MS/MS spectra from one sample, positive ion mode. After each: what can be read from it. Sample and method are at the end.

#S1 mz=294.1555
57.035[8] [C3H5O+] 71.087[20] [C5H11+] 72.082[6]
73.066[20] [C4H9O+] 101.060[24] [C5H9O2+] 105.071[72] [C8H9+]
115.076[35] [C6H11O2+] 117.055[100] [C5H9O3+] 120.081[13]
121.029[10] [C7H5O2+] 135.066[39] [C5H11O4+] 143.071[99] [C7H11O3+]
144.074[8] 155.068[8] 158.081[6] [C7H12NO3+]
172.097[7] [C8H14NO3+] 182.079[12] 196.095[20]
235.061[9] 255.120[23] 259.118[7] [C12H19O6+]
277.097[8]
Ion C12H24NO7+, likely [M+NH4]+ of C12H20O7; structure open. A better scan would help confirm this. Confidence 0.76. Retention time: 314 s.

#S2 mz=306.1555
55.055[7] 73.066[26] [C4H9O+] 83.050[28] [C5H7O+]
101.060[100] [C5H9O2+] 105.071[11] [C8H9+] 107.050[6] [C7H7O+]
111.045[15] [C6H7O2+] 115.076[17] [C6H11O2+] 120.081[19]
121.065[9] [C8H9O+] 129.055[57] [C6H9O3+] 136.076[9]
137.097[6] [C9H13O+] 143.071[52] [C7H11O3+] 145.050[6] [C6H9O4+]
162.091[10] [C10H12NO+] 165.091[32] [C10H13O2+] 171.065[17] [C8H11O4+]
187.098[7] [C9H15O4+] 189.076[7] [C8H13O5+] 200.129[10] [C10H18NO3+]
259.156[10]
Tentative composition C13H24NO7+. Confidence 0.59. Retention time: 314 s.

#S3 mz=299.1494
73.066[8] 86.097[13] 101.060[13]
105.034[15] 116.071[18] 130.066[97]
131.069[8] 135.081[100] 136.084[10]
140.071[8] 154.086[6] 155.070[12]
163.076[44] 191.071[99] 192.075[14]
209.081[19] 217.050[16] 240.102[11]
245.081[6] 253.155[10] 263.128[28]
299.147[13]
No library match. No confident formula. Fragments with one fitting formula: 140.071 C7H10NO2+, 135.081 C9H11O+, 130.066 C9H8N+, 116.071 C5H10NO2+, 101.060 C5H9O2+, 86.097 C5H12N+. Retention time: 315 s.

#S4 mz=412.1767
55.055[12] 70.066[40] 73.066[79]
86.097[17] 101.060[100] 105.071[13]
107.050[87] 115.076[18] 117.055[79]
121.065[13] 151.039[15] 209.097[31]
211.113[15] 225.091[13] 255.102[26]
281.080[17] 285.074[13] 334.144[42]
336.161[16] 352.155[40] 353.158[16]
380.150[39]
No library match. Candidate ion formulas, none certain: C23H26NO6+, score 0.16. Losses from the precursor: C8H13NO5 to 209.097. Fragments with one fitting formula: 121.065 C8H9O+, 117.055 C5H9O3+, 115.076 C6H11O2+, 107.050 C7H7O+, 105.071 C8H9+, 101.060 C5H9O2+, 86.097 C5H12N+. Retention time: 315 s.

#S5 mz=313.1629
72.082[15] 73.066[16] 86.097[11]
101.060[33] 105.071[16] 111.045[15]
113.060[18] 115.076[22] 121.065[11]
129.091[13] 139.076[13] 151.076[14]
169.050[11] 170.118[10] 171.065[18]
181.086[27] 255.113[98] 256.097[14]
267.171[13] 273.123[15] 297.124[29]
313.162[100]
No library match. No confident formula. Fragments with one fitting formula: 129.091 C7H13O2+, 121.065 C8H9O+, 115.076 C6H11O2+, 113.060 C6H9O2+, 111.045 C6H7O2+, 105.071 C8H9+, 101.060 C5H9O2+, 86.097 C5H12N+, 73.066 C4H9O+. Retention time: 315 s.

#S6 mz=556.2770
70.066[9] [C4H8N+] 72.082[4] [C4H10N+] 86.097[7] [C5H12N+]
97.029[6] [C5H5O2+] 101.060[7] [C5H9O2+] 115.076[11] [C6H11O2+]
126.055[3] 135.081[24] [C9H11O+] 173.096[19] [C12H13O+]
191.107[7] [C12H15O2+] 209.118[100] [C12H17O3+] 210.121[13]
233.118[13] [C14H17O3+] 251.128[7] [C14H19O4+] 317.139[10] [C18H21O5+]
353.158[3] 415.983[4] 467.208[3]
Tentative composition C28H38N5O7+. The call may need more than this one scan. Confidence 0.59. Retention time: 316 s.

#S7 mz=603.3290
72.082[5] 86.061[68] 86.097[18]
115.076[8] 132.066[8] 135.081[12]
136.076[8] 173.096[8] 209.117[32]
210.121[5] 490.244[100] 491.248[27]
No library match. No confident formula. Fragments with one fitting formula: 136.076 C8H10NO+, 135.081 C9H11O+, 132.066 C5H10NO3+, 115.076 C6H11O2+, 86.097 C5H12N+, 86.061 C4H8NO+, 72.082 C4H10N+. Retention time: 316 s.

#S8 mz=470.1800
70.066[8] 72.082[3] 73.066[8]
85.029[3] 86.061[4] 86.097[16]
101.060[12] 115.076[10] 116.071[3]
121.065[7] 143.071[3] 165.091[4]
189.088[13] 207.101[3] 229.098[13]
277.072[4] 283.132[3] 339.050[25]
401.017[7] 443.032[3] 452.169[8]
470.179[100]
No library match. No confident formula. Fragments with one fitting formula: 143.071 C7H11O3+, 121.065 C8H9O+, 116.071 C5H10NO2+, 115.076 C6H11O2+, 101.060 C5H9O2+, 86.097 C5H12N+, 86.061 C4H8NO+, 85.029 C4H5O2+, 73.066 C4H9O+, 72.082 C4H10N+, 70.066 C4H8N+. Retention time: 316 s.

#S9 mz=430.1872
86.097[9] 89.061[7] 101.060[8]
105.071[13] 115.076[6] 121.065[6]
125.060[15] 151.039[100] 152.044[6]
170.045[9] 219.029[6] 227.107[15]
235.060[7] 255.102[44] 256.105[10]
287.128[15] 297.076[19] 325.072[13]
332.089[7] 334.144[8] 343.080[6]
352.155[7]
Probably not a sample metabolite as such: calcium adduct ion, CaC17H32N3O7+. Confidence 0.55. Retention time: 317 s.

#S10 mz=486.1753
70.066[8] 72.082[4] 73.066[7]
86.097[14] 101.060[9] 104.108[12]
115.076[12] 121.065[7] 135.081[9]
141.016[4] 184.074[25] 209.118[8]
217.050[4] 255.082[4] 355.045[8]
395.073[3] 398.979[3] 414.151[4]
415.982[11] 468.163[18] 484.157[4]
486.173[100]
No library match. Candidate ion formulas, none certain: C23H29NNaO9+, score 0.14. Fragments with one fitting formula: 135.081 C9H11O+, 121.065 C8H9O+, 115.076 C6H11O2+, 104.108 C5H14NO+, 101.060 C5H9O2+, 86.097 C5H12N+, 73.066 C4H9O+, 72.082 C4H10N+, 70.066 C4H8N+. Retention time: 318 s.

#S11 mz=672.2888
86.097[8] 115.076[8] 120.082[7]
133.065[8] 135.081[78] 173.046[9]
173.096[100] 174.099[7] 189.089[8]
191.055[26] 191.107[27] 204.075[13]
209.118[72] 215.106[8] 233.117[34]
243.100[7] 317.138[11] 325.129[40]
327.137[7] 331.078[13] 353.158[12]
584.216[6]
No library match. No confident formula. Fragments with one fitting formula: 135.081 C9H11O+, 120.082 C8H10N+, 115.076 C6H11O2+, 86.097 C5H12N+. Retention time: 318 s.

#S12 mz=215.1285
69.035[9] [C4H5O+] 69.071[22] [C5H9+] 71.050[7] [C4H7O+]
73.066[40] [C4H9O+] 81.071[10] [C6H9+] 83.086[11] [C6H11+]
87.045[18] [C4H7O2+] 95.086[10] [C7H11+] 99.045[9] [C5H7O2+]
100.077[7] 101.024[9] [C4H5O3+] 101.060[100] [C5H9O2+]
114.092[40] 115.039[15] [C5H7O3+] 115.076[45] [C6H11O2+]
117.055[12] [C5H9O3+] 129.055[9] [C6H9O3+] 137.133[11] [C10H17+]
145.050[8] [C6H9O4+] 153.128[8] [C10H17O+] 155.070[8] [C8H11O3+]
155.143[8]
Tentative composition C11H19O4+. Confidence 0.53. Retention time: 318 s.

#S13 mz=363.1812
109.029[9] [C6H5O2+] 115.076[4] 121.065[4]
135.081[5] [C9H11O+] 136.089[5] 139.076[21] [C8H11O2+]
163.076[5] [C10H11O2+] 164.083[46] [C10H12O2+•] 165.091[100] [C10H13O2+]
166.095[12] 181.086[20] [C10H13O3+] 182.093[5]
183.102[5] [C10H15O3+] 243.084[3] 291.051[7]
301.144[13] [C18H21O4+] 315.050[9] 326.038[5]
Tentative composition C20H27O6+. A better scan would help confirm this. Confidence 0.74. Retention time: 318 s.

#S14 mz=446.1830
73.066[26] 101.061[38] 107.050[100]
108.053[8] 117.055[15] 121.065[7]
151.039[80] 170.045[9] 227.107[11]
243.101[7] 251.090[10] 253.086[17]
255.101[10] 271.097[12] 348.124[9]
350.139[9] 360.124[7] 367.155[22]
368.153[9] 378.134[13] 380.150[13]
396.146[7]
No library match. No confident formula. Fragments with one fitting formula: 121.065 C8H9O+, 117.055 C5H9O3+, 107.050 C7H7O+, 101.061 C5H9O2+. Retention time: 321 s.

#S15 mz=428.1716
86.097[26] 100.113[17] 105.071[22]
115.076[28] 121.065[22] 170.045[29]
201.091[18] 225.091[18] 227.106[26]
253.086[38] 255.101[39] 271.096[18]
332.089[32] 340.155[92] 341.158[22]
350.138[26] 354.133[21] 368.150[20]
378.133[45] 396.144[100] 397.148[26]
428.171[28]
Reads as metal adduct ion. Confidence 0.61. Retention time: 323 s.

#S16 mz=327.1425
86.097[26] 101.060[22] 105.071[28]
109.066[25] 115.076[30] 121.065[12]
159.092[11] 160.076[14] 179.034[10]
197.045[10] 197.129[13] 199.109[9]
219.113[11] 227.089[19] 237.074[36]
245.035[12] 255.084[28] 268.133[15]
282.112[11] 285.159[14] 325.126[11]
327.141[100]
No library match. No confident formula. Fragments with one fitting formula: 159.092 C10H11N2+, 121.065 C8H9O+, 115.076 C6H11O2+, 109.066 C7H9O+, 105.071 C8H9+, 101.060 C5H9O2+, 86.097 C5H12N+. Retention time: 323 s.

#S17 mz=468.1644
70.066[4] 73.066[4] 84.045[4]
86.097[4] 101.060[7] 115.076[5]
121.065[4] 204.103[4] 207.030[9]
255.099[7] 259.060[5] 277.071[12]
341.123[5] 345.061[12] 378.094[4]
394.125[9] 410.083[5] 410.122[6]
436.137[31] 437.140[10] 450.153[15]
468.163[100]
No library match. Candidate ion formulas, none certain: C23H27NNaO8+, score 0.22. Fragments with one fitting formula: 121.065 C8H9O+, 115.076 C6H11O2+, 101.060 C5H9O2+, 86.097 C5H12N+, 84.045 C4H6NO+, 73.066 C4H9O+. Retention time: 323 s.

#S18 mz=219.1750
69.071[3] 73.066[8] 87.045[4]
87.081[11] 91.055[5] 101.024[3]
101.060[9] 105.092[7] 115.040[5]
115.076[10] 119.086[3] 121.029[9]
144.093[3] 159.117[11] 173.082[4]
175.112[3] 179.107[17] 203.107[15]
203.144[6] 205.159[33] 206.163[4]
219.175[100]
Tentative composition C15H23O+. Retention time: 323 s.

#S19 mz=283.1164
71.050[5] [C4H7O+] 73.066[12] [C4H9O+] 83.050[14] [C5H7O+]
101.060[11] [C5H9O2+] 111.045[13] [C6H7O2+] 113.060[8] [C6H9O2+]
115.076[64] [C6H11O2+] 116.079[4] 121.065[89] [C8H9O+]
122.068[7] 130.066[10] 135.081[12] [C9H11O+]
137.060[8] [C8H9O2+] 151.039[29] [C8H7O3+] 163.075[5]
169.047[100] [C6H10NaO4+] 170.050[6] 179.034[53]
180.038[6] 183.102[13] [C10H15O3+] 213.123[9]
283.116[80] [C12H20NaO6+ (precursor)]
Tentative composition C12H20NaO6+. A better scan would help confirm this. Confidence 0.69. Retention time: 324 s.

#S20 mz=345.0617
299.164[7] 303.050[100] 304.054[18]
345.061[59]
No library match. Candidate ion formulas, none certain: C17H13O8+, score 0.21. Retention time: 325 s.

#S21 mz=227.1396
73.066[25] [C4H9O+] 86.061[13] [C4H8NO+] 86.097[100] [C5H12N+]
87.101[5] 101.060[29] [C5H9O2+] 107.050[4] [C7H7O+]
114.055[6] [C5H8NO2+] 114.092[5] [C6H12NO+] 115.076[7] [C6H11O2+]
128.108[25] [C7H14NO+] 128.951[5] 153.055[8] [C8H9O3+]
156.102[6] [C8H14NO2+] 163.940[14] 180.048[4]
181.134[9] [C10H17N2O+] 181.951[13] 182.154[13]
199.145[5] [C10H19N2O2+] 199.181[4] 204.965[6]
227.139[87] [C11H19N2O3+ (precursor)]
Ion C11H19N2O3+, likely [M+H]+ of C11H18N2O3; structure open. Confidence 0.80. Retention time: 325 s.

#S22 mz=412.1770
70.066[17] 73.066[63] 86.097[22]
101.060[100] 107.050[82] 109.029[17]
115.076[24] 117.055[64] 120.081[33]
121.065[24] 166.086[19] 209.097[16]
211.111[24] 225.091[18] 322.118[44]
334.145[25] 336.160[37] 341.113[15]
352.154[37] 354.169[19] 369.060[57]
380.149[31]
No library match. Candidate ion formulas, none certain: C23H26NO6+, score 0.16. Fragments with one fitting formula: 121.065 C8H9O+, 120.081 C8H10N+, 117.055 C5H9O3+, 115.076 C6H11O2+, 109.029 C6H5O2+, 107.050 C7H7O+, 101.060 C5H9O2+, 86.097 C5H12N+, 70.066 C4H8N+. Retention time: 326 s.

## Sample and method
Organism or sample type: Fusarium fujikuroi
MS platform: Q Exactive
Sample: material: culture extract; treatment: conditioned medium of R. solanacearum GMI1000 (ralsolamycin producer); medium: low-nitrogen ICI medium (6 mM NH4NO3)
Data set: Fusarium
